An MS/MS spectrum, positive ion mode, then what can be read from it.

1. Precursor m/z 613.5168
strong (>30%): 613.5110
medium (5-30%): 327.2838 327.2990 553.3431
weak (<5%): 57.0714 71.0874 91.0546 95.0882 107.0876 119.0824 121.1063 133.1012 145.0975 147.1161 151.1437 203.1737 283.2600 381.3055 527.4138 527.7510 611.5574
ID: By mass alone: 133.1012 C10H13+, 91.0546 C7H7+. It comes off at 5.6 min.

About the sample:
Sample origin: Mus musculus
Sample: genotype: wild type; material: retinal tissue; time: 1 year old
Title: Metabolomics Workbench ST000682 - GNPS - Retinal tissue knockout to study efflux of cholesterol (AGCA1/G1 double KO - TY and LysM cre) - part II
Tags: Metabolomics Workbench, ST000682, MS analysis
